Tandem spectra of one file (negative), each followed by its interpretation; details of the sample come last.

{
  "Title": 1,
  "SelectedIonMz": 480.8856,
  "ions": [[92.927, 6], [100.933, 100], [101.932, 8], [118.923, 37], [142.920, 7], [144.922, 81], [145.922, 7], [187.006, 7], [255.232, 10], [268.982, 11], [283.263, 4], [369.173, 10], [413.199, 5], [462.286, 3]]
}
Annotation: Reads as inorganic or metal-containing ion. (p = 0.80). CE 30.

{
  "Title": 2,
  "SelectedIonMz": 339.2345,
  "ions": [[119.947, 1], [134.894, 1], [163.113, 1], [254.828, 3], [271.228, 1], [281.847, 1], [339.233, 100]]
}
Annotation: Ion formula C23H31O2-; adduct and structure open. This scan alone may not settle the call. CE 15.

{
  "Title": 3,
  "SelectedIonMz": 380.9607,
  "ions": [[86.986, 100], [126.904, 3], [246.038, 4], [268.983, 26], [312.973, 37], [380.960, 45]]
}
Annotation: Reads as inorganic or metal-containing ion. (p = 0.80). CE 10.

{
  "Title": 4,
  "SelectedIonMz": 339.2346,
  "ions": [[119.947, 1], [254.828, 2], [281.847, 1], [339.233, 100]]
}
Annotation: Ion formula C23H31O2-; adduct and structure open. This scan alone may not settle the call. CE 10.

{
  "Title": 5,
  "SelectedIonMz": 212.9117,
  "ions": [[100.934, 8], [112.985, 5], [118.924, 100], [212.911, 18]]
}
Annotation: Reads as inorganic or metal-containing ion. (p = 0.80). CE 25.

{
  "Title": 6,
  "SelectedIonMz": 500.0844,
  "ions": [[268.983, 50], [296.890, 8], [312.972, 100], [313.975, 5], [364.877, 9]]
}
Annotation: Reads as inorganic or metal-containing ion. (p = 0.80). CE 10.

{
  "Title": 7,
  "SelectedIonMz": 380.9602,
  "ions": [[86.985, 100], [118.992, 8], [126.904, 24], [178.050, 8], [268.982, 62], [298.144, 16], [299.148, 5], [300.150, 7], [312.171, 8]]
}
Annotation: Reads as inorganic or metal-containing ion. (p = 0.80). CE 30.

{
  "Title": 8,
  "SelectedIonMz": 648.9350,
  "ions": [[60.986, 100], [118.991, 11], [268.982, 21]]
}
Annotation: Reads as inorganic or metal-containing ion. This scan alone may not settle the call. (p = 0.78). CE 50.

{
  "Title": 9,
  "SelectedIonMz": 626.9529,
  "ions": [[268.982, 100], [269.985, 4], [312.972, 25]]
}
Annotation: Reads as inorganic or metal-containing ion. (p = 0.80). CE 20.

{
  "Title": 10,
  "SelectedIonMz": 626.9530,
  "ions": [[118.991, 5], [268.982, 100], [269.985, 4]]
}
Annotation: Reads as inorganic or metal-containing ion. (p = 0.80). CE 30.

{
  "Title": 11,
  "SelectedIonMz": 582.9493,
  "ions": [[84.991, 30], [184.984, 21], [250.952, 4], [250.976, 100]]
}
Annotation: Reads as inorganic or metal-containing ion. (p = 0.80). CE 30.

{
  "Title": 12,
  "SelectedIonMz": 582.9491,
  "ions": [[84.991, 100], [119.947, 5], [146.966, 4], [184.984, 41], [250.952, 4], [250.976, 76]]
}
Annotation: Reads as inorganic or metal-containing ion. This scan alone may not settle the call. (p = 0.78). CE 40.

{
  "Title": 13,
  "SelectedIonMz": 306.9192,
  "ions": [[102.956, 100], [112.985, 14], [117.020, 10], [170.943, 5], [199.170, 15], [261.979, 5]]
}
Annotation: Reads as inorganic or metal-containing ion. (p = 0.80). CE 20.

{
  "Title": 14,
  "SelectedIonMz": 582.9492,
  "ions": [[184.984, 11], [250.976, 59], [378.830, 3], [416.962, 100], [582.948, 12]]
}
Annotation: Reads as inorganic or metal-containing ion. (p = 0.80). CE 10.

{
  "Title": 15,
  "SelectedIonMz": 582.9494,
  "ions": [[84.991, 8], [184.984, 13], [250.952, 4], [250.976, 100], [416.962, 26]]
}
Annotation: Reads as inorganic or metal-containing ion. (p = 0.80). CE 20.

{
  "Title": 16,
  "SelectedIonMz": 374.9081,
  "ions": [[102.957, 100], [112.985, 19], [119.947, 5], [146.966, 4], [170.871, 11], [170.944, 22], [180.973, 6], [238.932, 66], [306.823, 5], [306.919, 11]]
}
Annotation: Probably not a sample metabolite as such: salt cluster ion, C5H5O10ClNa5-. (p = 0.97). CE 15.

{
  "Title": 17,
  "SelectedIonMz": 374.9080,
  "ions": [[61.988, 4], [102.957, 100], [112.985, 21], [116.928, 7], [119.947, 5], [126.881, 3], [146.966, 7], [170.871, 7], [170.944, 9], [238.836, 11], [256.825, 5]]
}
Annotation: Probably not a sample metabolite as such: salt cluster ion, C5H5O10ClNa5-. (p = 0.97). CE 25.

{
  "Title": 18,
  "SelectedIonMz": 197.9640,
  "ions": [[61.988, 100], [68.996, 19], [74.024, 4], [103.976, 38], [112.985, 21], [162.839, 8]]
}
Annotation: Probably not a sample metabolite as such: salt cluster ion, C2NO5F3Na-. (p = 0.97). CE 30.

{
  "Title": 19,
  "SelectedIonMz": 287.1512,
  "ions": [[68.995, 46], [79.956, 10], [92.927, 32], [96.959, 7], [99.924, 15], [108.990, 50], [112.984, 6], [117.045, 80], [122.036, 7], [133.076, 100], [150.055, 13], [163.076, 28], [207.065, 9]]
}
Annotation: Tentative composition C14H23O6-. The call may need more than this one scan. Much of the strong signal is not assigned to this ion. CE 50.

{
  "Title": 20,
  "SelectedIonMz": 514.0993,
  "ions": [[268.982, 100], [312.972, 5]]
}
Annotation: Reads as inorganic or metal-containing ion. (p = 0.80). CE 25.

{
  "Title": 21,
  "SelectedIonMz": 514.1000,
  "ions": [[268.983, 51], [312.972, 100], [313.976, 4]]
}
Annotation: Reads as inorganic or metal-containing ion. (p = 0.80). CE 10.

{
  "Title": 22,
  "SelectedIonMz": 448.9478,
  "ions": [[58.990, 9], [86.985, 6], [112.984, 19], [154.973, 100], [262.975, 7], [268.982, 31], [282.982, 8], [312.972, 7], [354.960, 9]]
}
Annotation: Probably not a sample metabolite as such: salt cluster ion, C8H12O10F3Na2K2-. (p = 0.90). CE 20.

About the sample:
Organism listed for the study: Homo sapiens
Dataset: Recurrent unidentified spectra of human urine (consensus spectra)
